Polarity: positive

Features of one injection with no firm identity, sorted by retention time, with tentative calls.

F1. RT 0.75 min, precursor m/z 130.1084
85.0510 13
86.0536 1
88.0878 6 C3H10N3+
101.0526 2
113.0810 13 C4H9N4+
130.1091 100 C4H12N5+ (precursor)
Call: Likely formula C4H11N5 ([M+H]+, ion C4H12N5+). Class: Organonitrogen compounds. A better scan would help confirm this. Confidence 0.82.

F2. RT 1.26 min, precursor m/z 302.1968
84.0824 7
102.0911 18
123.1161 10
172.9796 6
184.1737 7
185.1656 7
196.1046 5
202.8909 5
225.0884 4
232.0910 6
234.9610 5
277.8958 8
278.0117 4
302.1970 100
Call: Tentative composition C15H28NO5+.

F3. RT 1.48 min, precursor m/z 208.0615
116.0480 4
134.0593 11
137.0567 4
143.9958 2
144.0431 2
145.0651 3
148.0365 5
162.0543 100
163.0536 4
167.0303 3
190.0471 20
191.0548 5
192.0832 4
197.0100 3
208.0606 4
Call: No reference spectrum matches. Tentative formulas, best first: C10H10NO4+ (score 0.90, explains 39%). Top candidate: [M+H]+ of C10H9NO4. If C10H10NO4+: fragments: 162.0543 C9H8NO2+, 134.0593 C8H8NO+.

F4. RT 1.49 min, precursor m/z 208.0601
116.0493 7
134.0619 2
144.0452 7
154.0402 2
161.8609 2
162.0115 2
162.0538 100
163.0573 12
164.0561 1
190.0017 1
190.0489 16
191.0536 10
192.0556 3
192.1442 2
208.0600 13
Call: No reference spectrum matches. No confident formula. Neutral losses: H2O to 190.0489, CH2O2 to 162.0538. Small ions: 116.0493 C8H6N+.

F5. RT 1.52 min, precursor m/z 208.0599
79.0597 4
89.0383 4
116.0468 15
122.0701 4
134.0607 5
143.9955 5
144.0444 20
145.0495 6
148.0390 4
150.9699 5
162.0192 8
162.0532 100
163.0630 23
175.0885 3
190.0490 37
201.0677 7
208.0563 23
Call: Likely formula C10H9NO4 ([M+H]+, ion C10H10NO4+).

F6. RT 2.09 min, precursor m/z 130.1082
85.0505 5
88.0847 14
102.0924 2
113.0813 11 C4H9N4+
130.1084 100 C4H12N5+ (precursor)
Call: Likely formula C4H11N5 ([M+H]+, ion C4H12N5+). A better scan would help confirm this. Confidence 0.71.

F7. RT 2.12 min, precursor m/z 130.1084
84.0428 3
85.0483 11
88.0867 11 C3H10N3+
113.9636 3
130.1090 100 C4H12N5+ (precursor)
Call: Likely formula C4H11N5 ([M+H]+, ion C4H12N5+). A better scan would help confirm this. Confidence 0.74.

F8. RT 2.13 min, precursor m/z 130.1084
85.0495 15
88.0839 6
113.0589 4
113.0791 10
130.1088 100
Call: Tentative composition C4H12N5+. A better scan would help confirm this.

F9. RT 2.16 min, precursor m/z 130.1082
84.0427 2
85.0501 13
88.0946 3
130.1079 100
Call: Likely formula C4H11N5 ([M+H]+, ion C4H12N5+). Confidence 0.80.

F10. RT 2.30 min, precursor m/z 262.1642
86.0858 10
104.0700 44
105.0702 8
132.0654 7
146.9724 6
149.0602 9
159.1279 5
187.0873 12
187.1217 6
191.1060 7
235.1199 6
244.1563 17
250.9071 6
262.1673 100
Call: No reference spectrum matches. No confident formula. Small ions: 132.0654 C5H10NO3+, 105.0702 C8H9+, 104.0700 C4H10NO2+.

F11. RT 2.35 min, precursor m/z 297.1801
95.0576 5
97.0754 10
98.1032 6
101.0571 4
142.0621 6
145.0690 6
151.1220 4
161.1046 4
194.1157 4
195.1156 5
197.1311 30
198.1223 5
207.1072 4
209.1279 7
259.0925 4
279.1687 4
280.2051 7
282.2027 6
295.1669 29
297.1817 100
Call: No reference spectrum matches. No confident formula. Neutral losses: H2O to 279.1687, C6H10O4 to 151.1220. Small ions: 151.1220 C9H15N2+, 97.0754 C5H9N2+.

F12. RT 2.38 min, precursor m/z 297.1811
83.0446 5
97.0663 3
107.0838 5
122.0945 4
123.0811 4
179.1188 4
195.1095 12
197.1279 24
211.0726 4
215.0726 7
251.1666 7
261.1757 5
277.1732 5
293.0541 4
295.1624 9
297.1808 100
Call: Tentative composition C15H25N2O4+.

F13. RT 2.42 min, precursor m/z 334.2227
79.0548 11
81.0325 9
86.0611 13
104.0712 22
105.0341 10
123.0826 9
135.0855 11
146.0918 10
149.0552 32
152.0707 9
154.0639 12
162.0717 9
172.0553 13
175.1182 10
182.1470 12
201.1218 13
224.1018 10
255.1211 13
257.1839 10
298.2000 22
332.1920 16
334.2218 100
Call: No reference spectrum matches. No confident formula. Neutral losses: 2 H2O to 298.2000. Small ions: 146.0918 C5H12N3O2+, 104.0712 C4H10NO2+, 79.0548 C6H7+.

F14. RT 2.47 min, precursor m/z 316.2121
81.0734 6
86.0918 6
102.0907 100 C5H12NO+
103.0948 6
105.0360 6
123.1159 36 C9H15+
128.1070 7 C7H14NO+
137.0579 8
149.0587 50 C9H9O2+
159.0546 6
166.1236 10
186.0702 7
189.0886 6
195.0756 7
200.1232 6
203.0530 7
205.0854 6
225.0998 8
267.1316 7
273.0244 7
296.1694 10
316.2126 78 C16H30NO5+ (precursor)
Call: Tentative composition C16H30NO5+. The call may need more than this one scan. Confidence 0.73.

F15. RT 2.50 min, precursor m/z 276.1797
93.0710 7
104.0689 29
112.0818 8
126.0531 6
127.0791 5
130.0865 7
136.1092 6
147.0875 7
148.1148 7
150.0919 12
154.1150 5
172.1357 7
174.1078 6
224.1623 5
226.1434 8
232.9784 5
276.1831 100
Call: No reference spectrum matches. No confident formula. Small ions: 130.0865 C6H12NO2+.
